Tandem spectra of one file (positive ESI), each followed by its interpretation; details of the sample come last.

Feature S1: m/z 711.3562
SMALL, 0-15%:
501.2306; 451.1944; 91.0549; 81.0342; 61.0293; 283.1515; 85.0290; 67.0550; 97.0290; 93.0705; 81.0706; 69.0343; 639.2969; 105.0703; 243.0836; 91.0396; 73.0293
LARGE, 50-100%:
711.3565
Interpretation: Fragments with one fitting formula: 105.0703 C8H9+, 97.0290 C5H5O2+, 93.0705 C7H9+, 91.0396 C3H7O3+, 85.0290 C4H5O2+. CE 27.5.

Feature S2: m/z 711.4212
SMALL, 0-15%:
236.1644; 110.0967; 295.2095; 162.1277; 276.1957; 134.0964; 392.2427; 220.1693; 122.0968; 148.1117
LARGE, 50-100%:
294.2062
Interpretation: Formula candidates: C40H59N2O9+ 0.27. CE 27.5.

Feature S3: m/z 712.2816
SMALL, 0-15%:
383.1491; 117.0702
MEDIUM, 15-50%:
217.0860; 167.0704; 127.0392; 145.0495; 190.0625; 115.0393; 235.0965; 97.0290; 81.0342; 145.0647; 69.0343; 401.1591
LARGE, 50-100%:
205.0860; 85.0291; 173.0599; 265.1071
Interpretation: Likely formula C33H42O16 ([M+NH4]+, ion C33H46NO16+). CE 27.5.
Annotated peaks: 401.1591 C22H25O7+; 383.1491 C22H23O6+; 265.1071 C14H17O5+; 235.0965 C13H15O4+; 217.0860 C13H13O3+; 205.0860 C12H13O3+; 190.0625 C11H10O3+•; 173.0599 C11H9O2+; 167.0704 C9H11O3+; 145.0647 C10H9O+; 145.0495 C6H9O4+; 127.0392 C6H7O3+; 117.0702 C9H9+; 115.0393 C5H7O3+; 97.0290 C5H5O2+; 85.0291 C4H5O2+; 81.0342 C5H5O+; 69.0343 C4H5O+

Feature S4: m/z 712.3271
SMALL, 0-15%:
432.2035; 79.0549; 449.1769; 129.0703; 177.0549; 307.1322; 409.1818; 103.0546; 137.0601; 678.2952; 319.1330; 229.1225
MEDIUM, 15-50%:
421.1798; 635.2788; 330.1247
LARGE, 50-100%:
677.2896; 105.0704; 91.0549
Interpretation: Precursor loses H2O + NH3 to 677.2896. Formula candidates: C45H46NO7+ 0.51. The first would be C45H45NO7 as [M+H]+. If C45H46NO7+: peaks explained: 677.2896 C45H41O6+, 635.2788 C43H39O5+, 432.2035 C23H30NO7+, 421.1798 C29H25O3+, 319.1330 C21H19O3+, 307.1322 C20H19O3+, 229.1225 C15H17O2+, 177.0549 C10H9O3+, 137.0601 C8H9O2+, 129.0703 C10H9+, 105.0704 C8H9+, 103.0546 C8H7+, 91.0549 C7H7+, 79.0549 C6H7+. CE 27.5.

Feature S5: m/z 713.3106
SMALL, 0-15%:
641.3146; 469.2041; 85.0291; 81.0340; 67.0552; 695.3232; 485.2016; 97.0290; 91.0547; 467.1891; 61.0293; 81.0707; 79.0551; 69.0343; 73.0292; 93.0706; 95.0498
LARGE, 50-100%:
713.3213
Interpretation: Fragments with one fitting formula: 97.0290 C5H5O2+, 91.0547 C7H7+, 81.0340 C5H5O+. Commonly read as 91.0547 (benzyl or tropylium), though other structures fit. CE 27.5.

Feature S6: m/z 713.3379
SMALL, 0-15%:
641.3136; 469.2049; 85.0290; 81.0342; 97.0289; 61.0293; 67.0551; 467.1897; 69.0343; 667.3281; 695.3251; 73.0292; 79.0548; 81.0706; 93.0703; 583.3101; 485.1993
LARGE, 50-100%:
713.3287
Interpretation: Fragments with one fitting formula: 97.0289 C5H5O2+, 93.0703 C7H9+, 85.0290 C4H5O2+, 79.0548 C6H7+. CE 27.5.

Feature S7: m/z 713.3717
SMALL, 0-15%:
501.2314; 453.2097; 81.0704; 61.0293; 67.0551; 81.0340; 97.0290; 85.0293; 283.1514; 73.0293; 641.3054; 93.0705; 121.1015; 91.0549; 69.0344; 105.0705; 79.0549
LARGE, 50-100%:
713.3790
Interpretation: Fragments with one fitting formula: 121.1015 C9H13+, 105.0705 C8H9+, 97.0290 C5H5O2+, 93.0705 C7H9+, 81.0704 C6H9+, 81.0340 C5H5O+. CE 27.5.

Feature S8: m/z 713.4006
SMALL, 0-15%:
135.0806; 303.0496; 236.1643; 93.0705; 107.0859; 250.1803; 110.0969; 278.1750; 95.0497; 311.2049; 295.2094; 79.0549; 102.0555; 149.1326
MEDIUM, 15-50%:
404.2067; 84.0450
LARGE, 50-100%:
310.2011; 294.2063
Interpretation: Fragments with one fitting formula: 135.0806 C9H11O+, 107.0859 C8H11+, 93.0705 C7H9+, 84.0450 C4H6NO+. Commonly read as 84.0450 (glutamate or glutamine fragment), though other structures fit. Formula candidates: C39H57N2O10+ 0.19. CE 27.5.

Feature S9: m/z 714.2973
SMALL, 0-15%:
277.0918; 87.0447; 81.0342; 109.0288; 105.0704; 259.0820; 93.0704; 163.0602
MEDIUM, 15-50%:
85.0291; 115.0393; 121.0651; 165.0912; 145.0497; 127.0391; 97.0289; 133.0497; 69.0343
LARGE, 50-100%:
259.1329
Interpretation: Likely formula C33H44O16 ([M+NH4]+, ion C33H48NO16+). CE 27.5.
Annotated peaks: 277.0918 C11H17O8+; 259.1329 C16H19O3+; 259.0820 C11H15O7+; 165.0912 C10H13O2+; 163.0602 C6H11O5+; 145.0497 C6H9O4+; 133.0497 C5H9O4+; 127.0391 C6H7O3+; 121.0651 C8H9O+; 115.0393 C5H7O3+; 109.0288 C6H5O2+; 105.0704 C8H9+; 97.0289 C5H5O2+; 93.0704 C7H9+; 87.0447 C4H7O2+; 85.0291 C4H5O2+; 81.0342 C5H5O+; 69.0343 C4H5O+
Structure candidates for C33H44O16 [M+NH4]+, most likely first: Arctigenin 4'-O-beta-gentiobioside, COc1ccc(CC2COC(=O)C2Cc2ccc(OC3OC(COC4OC(CO)C(O)C(O)C4O)C(O)C(O)C3O)c(OC)c2)cc1OC, p=0.14; something else, p=0.86

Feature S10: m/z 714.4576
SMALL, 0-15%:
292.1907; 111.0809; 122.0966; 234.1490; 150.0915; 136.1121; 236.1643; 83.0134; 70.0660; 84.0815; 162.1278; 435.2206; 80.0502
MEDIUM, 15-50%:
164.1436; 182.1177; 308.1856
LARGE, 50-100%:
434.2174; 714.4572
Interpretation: Formula candidates: C41H64NO9+ 0.67. The first would be C41H63NO9 as [M+H]+. If C41H64NO9+: fragment formulas: 434.2174 C23H32NO7+, 308.1856 C17H26NO4+, 292.1907 C17H26NO3+, 236.1643 C14H22NO2+, 234.1490 C14H20NO2+, 182.1177 C10H16NO2+, 164.1436 C11H18N+, 162.1278 C11H16N+, 150.0915 C9H12NO+, 136.1121 C9H14N+, 122.0966 C8H12N+, 111.0809 C7H11O+, 84.0815 C5H10N+, 83.0134 C4H3O2+, 80.0502 C5H6N+, 70.0660 C4H8N+. CE 27.5.

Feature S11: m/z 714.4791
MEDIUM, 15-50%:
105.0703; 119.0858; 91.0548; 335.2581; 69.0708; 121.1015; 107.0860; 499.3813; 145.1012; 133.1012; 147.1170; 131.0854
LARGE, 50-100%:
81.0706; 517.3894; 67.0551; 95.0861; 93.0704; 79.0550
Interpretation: Fragments with one fitting formula: 147.1170 C11H15+, 145.1012 C11H13+, 133.1012 C10H13+, 131.0854 C10H11+, 121.1015 C9H13+, 119.0858 C9H11+, 107.0860 C8H11+, 105.0703 C8H9+, 95.0861 C7H11+, 93.0704 C7H9+, 91.0548 C7H7+. Commonly read as 91.0548 (benzyl or tropylium), though other structures fit. CE 27.5.

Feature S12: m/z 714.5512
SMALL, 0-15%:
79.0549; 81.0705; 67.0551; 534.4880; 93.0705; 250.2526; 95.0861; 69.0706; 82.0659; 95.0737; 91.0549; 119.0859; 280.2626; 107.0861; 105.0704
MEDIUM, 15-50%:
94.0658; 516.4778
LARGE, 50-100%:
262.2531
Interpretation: A weak lead: HexCer 34:2;O3, C40H75NO9, [M+H]+. CE 27.5.
Annotated peaks: 534.4880 C34H64NO3+; 516.4778 C34H62NO2+; 280.2626 C18H34NO+; 262.2531 C18H32N+; 250.2526 C17H32N+; 119.0859 C9H11+; 107.0861 C8H11+; 105.0704 C8H9+; 95.0861 C7H11+; 94.0658 C6H8N+; 93.0705 C7H9+; 91.0549 C7H7+; 82.0659 C5H8N+; 81.0705 C6H9+; 79.0549 C6H7+; 69.0706 C5H9+; 67.0551 C5H7+

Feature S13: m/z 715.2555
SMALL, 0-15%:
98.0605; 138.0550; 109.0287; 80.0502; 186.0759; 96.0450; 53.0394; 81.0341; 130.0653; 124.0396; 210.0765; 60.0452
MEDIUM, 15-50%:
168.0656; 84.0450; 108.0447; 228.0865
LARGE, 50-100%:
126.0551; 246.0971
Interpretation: Likely formula C31H39NO17 ([M+NH4]+, ion C31H43N2O17+). CE 27.5.
Annotated peaks: 246.0971 C10H16NO6+; 228.0865 C10H14NO5+; 168.0656 C8H10NO3+; 138.0550 C7H8NO2+; 126.0551 C6H8NO2+; 109.0287 C6H5O2+; 108.0447 C6H6NO+; 98.0605 C5H8NO+; 84.0450 C4H6NO+; 80.0502 C5H6N+

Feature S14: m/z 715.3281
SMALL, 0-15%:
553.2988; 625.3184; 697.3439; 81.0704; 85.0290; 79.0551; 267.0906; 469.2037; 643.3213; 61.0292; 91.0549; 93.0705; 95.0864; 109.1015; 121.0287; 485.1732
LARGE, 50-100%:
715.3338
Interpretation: Fragments with one fitting formula: 109.1015 C8H13+, 85.0290 C4H5O2+, 81.0704 C6H9+. CE 27.5.

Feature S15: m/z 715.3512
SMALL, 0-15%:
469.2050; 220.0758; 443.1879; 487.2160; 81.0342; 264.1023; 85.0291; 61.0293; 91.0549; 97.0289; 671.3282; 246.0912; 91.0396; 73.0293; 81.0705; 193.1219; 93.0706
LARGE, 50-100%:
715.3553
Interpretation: Ion formula probably C33H56NaO15+. CE 27.5.
Annotated peaks: 715.3553 C33H56NaO15+ (precursor); 469.2050 C21H34NaO10+; 443.1879 C19H32NaO10+; 193.1219 C12H17O2+; 97.0289 C5H5O2+; 93.0706 C7H9+; 91.0549 C7H7+; 91.0396 C3H7O3+; 85.0291 C4H5O2+; 81.0705 C6H9+; 81.0342 C5H5O+; 73.0293 C3H5O2+; 61.0293 C2H5O2+

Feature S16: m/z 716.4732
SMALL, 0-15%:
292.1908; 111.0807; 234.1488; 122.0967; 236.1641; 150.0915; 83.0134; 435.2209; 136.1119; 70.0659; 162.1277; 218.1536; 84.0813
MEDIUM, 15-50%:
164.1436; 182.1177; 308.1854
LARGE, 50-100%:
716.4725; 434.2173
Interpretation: Formula candidates: C41H66NO9+ 0.80. The first would be C41H65NO9 as [M+H]+. If C41H66NO9+: main product ions: 434.2173 C23H32NO7+, 308.1854 C17H26NO4+, 292.1908 C17H26NO3+, 236.1641 C14H22NO2+, 234.1488 C14H20NO2+, 218.1536 C14H20NO+, 182.1177 C10H16NO2+, 164.1436 C11H18N+, 162.1277 C11H16N+, 150.0915 C9H12NO+, 136.1119 C9H14N+, 122.0967 C8H12N+, 111.0807 C7H11O+, 84.0813 C5H10N+, 83.0134 C4H3O2+, 70.0659 C4H8N+. CE 27.5.

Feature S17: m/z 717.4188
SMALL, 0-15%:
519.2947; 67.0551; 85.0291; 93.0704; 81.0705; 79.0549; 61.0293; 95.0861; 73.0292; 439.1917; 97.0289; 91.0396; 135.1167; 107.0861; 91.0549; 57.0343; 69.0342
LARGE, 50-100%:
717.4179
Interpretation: Likely formula C38H62O11 ([M+Na]+, ion C38H62NaO11+). CE 27.5.
Annotated peaks: 717.4179 C38H62NaO11+ (precursor); 135.1167 C10H15+; 107.0861 C8H11+; 97.0289 C5H5O2+; 95.0861 C7H11+; 93.0704 C7H9+; 91.0549 C7H7+; 91.0396 C3H7O3+; 85.0291 C4H5O2+; 81.0705 C6H9+; 79.0549 C6H7+; 73.0292 C3H5O2+; 69.0342 C4H5O+; 67.0551 C5H7+; 61.0293 C2H5O2+; 57.0343 C3H5O+

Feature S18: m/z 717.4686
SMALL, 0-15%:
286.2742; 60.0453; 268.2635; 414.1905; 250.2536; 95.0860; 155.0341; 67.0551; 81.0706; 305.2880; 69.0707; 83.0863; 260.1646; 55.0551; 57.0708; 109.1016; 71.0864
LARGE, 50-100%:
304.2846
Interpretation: Formula candidates: C40H65N2O9+ 0.23. CE 27.5.

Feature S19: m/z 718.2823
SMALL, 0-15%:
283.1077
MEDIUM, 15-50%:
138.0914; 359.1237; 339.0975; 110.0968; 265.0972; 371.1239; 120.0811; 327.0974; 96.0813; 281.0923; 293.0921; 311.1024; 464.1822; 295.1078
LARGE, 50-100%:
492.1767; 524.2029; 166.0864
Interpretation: Fragments with one fitting formula: 138.0914 C8H12NO+, 120.0811 C8H10N+, 110.0968 C7H12N+, 96.0813 C6H10N+. Commonly read as 120.0811 (phenylalanine immonium), though other structures fit. CE 27.5.

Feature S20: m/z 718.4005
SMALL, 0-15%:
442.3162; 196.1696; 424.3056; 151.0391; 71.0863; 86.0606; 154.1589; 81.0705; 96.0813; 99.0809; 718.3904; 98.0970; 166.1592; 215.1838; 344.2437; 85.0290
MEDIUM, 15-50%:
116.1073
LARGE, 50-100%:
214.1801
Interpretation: Formula candidates: C35H60NO14+ 0.65. If C35H60NO14+: peaks explained: 442.3162 C24H44NO6+, 424.3056 C24H42NO5+, 214.1801 C12H24NO2+, 196.1696 C12H22NO+, 151.0391 C8H7O3+, 71.0863 C5H11+. CE 27.5.

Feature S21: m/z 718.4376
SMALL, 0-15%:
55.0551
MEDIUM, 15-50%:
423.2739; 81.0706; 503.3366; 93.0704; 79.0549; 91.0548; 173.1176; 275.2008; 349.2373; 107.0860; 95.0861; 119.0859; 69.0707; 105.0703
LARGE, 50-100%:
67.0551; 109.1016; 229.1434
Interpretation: Likely formula C36H60O13 ([M+NH4]+, ion C36H64NO13+). CE 27.5.
Annotated peaks: 423.2739 C24H39O6+; 349.2373 C21H33O4+; 275.2008 C18H27O2+; 229.1434 C12H21O4+; 173.1176 C9H17O3+; 119.0859 C9H11+; 109.1016 C8H13+; 107.0860 C8H11+; 105.0703 C8H9+; 95.0861 C7H11+; 93.0704 C7H9+; 91.0548 C7H7+; 81.0706 C6H9+; 79.0549 C6H7+; 69.0707 C5H9+; 67.0551 C5H7+; 55.0551 C4H7+

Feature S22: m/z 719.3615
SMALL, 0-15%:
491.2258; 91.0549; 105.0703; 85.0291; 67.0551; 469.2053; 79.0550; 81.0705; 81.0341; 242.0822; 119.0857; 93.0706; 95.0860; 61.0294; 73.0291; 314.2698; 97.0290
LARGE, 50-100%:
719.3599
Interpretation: Ion formula probably C36H56NaO13+. CE 27.5.
Annotated peaks: 719.3599 C36H56NaO13+ (precursor); 491.2258 C24H36NaO9+; 119.0857 C9H11+; 105.0703 C8H9+; 97.0290 C5H5O2+; 95.0860 C7H11+; 93.0706 C7H9+; 91.0549 C7H7+; 85.0291 C4H5O2+; 81.0705 C6H9+; 81.0341 C5H5O+; 79.0550 C6H7+; 73.0291 C3H5O2+; 67.0551 C5H7+; 61.0294 C2H5O2+

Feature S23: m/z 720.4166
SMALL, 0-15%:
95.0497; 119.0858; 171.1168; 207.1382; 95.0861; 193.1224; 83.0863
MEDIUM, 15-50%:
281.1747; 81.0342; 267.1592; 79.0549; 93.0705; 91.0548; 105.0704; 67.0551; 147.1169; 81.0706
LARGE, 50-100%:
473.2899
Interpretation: Ion formula probably C35H62NO14+. CE 27.5.
Annotated peaks: 281.1747 C16H25O4+; 267.1592 C15H23O4+; 207.1382 C13H19O2+; 193.1224 C12H17O2+; 171.1168 C13H15+; 147.1169 C11H15+; 119.0858 C9H11+; 105.0704 C8H9+; 95.0861 C7H11+; 95.0497 C6H7O+; 93.0705 C7H9+; 91.0548 C7H7+; 83.0863 C6H11+; 81.0706 C6H9+; 81.0342 C5H5O+; 79.0549 C6H7+; 67.0551 C5H7+

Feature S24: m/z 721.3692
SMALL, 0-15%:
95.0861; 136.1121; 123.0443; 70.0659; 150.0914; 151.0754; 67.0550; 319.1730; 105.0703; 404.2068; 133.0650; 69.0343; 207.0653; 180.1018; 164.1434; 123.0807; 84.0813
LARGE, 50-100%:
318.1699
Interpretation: Fragments with one fitting formula: 136.1121 C9H14N+, 95.0861 C7H11+. CE 27.5.

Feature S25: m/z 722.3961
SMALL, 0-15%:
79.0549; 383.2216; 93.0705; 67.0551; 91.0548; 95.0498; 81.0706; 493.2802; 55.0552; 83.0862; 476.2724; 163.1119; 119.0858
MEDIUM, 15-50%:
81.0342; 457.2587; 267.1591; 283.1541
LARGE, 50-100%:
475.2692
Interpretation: Ion formula probably C34H60NO15+. CE 27.5.
Annotated peaks: 383.2216 C24H31O4+; 283.1541 C15H23O5+; 267.1591 C15H23O4+; 163.1119 C11H15O+; 119.0858 C9H11+; 95.0498 C6H7O+; 93.0705 C7H9+; 91.0548 C7H7+; 83.0862 C6H11+; 81.0706 C6H9+; 81.0342 C5H5O+; 79.0549 C6H7+; 67.0551 C5H7+; 55.0552 C4H7+

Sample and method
Species named by the depositors: Stemona japonica
Instrument: Q Exactive
Study: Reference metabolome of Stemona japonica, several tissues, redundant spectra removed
